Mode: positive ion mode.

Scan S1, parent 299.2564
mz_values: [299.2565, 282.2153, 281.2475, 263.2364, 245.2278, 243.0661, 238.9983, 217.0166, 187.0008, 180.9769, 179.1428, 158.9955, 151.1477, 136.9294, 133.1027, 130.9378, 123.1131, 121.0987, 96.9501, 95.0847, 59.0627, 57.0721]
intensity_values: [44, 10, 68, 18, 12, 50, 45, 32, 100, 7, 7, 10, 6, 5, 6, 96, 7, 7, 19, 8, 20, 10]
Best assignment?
Ion formula probably C18H35O3+. Much of the strong signal is not assigned to this ion. RT 1.1 min.

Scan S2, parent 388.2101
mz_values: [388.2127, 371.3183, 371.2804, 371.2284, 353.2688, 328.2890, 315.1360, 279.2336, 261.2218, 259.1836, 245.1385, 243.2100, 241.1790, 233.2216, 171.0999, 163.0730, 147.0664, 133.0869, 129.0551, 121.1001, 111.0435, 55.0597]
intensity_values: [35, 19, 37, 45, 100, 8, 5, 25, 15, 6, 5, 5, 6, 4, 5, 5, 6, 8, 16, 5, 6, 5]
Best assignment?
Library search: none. No confident formula. Fragments with one fitting formula: 133.0869 C6H13O3+, 129.0551 C6H9O3+. RT 1.1 min.

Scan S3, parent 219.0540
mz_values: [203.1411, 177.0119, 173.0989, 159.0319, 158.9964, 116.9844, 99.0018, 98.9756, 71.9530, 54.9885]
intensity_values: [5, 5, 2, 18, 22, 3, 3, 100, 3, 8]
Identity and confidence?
Likely metal adduct ion. Estimated probability 0.60. RT 1.1 min.

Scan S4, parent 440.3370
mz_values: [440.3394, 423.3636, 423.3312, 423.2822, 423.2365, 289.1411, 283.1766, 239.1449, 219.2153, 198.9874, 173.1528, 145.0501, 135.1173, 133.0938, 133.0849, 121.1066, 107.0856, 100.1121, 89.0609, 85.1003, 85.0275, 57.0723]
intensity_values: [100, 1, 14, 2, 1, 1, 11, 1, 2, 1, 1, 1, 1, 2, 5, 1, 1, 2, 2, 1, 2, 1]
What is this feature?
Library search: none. No confident formula. Fragments with one fitting formula: 135.1173 C10H15+, 107.0856 C8H11+, 100.1121 C6H14N+, 89.0609 C4H9O2+. RT 1.1 min.

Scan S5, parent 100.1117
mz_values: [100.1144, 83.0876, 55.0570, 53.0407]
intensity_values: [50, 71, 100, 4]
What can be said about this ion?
Ion formula probably C6H14N+. This scan alone may not settle the call. RT 1.1 min.

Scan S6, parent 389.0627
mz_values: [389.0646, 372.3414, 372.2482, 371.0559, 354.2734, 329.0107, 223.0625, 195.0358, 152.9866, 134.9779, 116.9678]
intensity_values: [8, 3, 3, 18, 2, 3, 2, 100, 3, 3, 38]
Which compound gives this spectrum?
Possibly a dimer of the ion at 195.0358. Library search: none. No confident formula. RT 1.1 min.

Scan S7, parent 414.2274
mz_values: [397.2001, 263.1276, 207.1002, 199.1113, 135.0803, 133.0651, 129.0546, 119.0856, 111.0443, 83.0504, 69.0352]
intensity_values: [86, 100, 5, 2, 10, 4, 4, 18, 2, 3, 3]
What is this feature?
Ion C24H32NO5+, likely [M+NH4]+ of C24H28O5; structure open. Estimated probability 0.85. RT 1.2 min.
Peak assignments: 397.2001 = C24H29O5+ (NH3 lost); 263.1276 = C15H19O4+ (C9H13NO lost); 135.0803 = C9H11O+; 129.0546 = C6H9O3+; 119.0856 = C9H11+

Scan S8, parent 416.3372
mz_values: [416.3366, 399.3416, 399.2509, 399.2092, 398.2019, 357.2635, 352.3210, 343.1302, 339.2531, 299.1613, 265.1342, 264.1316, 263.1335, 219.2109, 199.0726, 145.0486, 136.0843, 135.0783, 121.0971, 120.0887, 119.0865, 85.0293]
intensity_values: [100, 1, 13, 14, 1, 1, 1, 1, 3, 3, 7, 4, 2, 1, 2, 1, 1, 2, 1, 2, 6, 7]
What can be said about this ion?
Ion formula probably C23H46NO5+. RT 1.2 min.

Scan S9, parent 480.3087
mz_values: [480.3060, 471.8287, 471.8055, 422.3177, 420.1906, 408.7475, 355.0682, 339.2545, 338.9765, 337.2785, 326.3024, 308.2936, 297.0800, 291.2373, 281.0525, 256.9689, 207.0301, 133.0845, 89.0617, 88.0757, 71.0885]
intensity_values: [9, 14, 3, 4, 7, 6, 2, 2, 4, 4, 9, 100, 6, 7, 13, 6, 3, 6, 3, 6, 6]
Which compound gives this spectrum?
Ion formula probably C23H47NO7P+. Class: Glycerophospholipids. Estimated probability 0.65. RT 1.2 min.
Structure candidates for C23H46NO7P [M+H]+, most likely first: GP-NAE 18:1, CCCCCCCCC=CCCCCCCCC(=O)NCCOP(=O)(O)OCC(O)CO (0.52); not listed (0.48)
Peak assignments: 480.3060 = precursor; 308.2936 = C20H38NO+ (C3H9O6P lost); 88.0757 = C4H10NO+

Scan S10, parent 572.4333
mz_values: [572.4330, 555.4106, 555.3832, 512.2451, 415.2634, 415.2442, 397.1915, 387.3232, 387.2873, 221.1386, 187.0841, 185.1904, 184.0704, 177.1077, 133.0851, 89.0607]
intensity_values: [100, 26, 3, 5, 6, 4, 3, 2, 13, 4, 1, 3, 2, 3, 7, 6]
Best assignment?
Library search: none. No confident formula. Mass differences fit NH3 to 555.4106. Fragments with one fitting formula: 89.0607 C4H9O2+. RT 1.2 min.

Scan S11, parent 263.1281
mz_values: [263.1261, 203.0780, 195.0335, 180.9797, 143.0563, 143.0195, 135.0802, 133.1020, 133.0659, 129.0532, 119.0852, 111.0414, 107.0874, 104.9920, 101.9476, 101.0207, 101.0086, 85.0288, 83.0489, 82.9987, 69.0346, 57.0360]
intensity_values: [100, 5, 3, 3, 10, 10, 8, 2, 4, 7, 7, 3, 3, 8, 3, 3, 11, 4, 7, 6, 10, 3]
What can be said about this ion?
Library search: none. No confident formula. Fragments with one fitting formula: 133.1020 C10H13+, 119.0852 C9H11+, 85.0288 C4H5O2+, 69.0346 C4H5O+. RT 1.2 min.

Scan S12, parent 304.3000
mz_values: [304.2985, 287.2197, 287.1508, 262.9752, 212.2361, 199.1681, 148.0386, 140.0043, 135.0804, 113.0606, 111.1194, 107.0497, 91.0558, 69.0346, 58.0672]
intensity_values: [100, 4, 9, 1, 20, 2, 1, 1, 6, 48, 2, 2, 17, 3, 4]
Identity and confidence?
Ion formula probably C21H38N+. This spectrum alone may not be enough to confirm it. RT 1.2 min.

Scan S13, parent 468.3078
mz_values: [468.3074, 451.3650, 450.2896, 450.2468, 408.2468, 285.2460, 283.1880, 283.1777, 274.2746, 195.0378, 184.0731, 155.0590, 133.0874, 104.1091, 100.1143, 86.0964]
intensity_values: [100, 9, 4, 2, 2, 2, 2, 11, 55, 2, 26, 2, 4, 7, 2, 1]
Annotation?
Ion formula probably C22H47NO7P+. Class: Glycerophospholipids. This scan alone may not settle the call. Estimated probability 0.88. RT 1.2 min.
Peak assignments: 468.3074 = precursor; 274.2746 = C16H36NO2+ (C6H11O5P lost); 184.0731 = C5H15NO4P+

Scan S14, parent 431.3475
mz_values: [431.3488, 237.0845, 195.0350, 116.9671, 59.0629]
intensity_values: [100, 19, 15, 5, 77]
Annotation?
Ion formula C23H47N2O5+; adduct and structure open. This ion alone may not settle the call. Much of the strong signal is not assigned to this ion. RT 1.2 min.

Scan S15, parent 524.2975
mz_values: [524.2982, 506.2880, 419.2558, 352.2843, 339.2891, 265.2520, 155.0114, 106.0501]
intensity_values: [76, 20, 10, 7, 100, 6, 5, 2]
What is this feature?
Tentatively the lipid LPS 18:1 (C24H46NO9P, [M+H]+). Estimated probability 0.52. RT 1.2 min.
Peak assignments: 524.2982 = precursor; 506.2880 = C24H45NO8P+ (H2O lost); 419.2558 = C21H40O6P+ (C3H7NO3 lost); 352.2843 = C21H38NO3+ (C3H9O6P lost); 339.2891 = C21H39O3+ (C3H8NO6P lost); 265.2520 = C18H33O+; 155.0114 = C3H8O5P+

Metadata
Organism: Mus musculus
Study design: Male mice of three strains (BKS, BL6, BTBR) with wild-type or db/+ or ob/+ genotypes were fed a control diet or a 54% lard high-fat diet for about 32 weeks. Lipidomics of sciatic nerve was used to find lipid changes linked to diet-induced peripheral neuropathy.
Treatment: high-fat diet (54% kcal lard)
Time: 36 weeks of age
Material: sciatic nerve
Strain: BL6 (C57BL/6J)
Method: QTOF positive mode
Genotype: db/+ heterozygote
Data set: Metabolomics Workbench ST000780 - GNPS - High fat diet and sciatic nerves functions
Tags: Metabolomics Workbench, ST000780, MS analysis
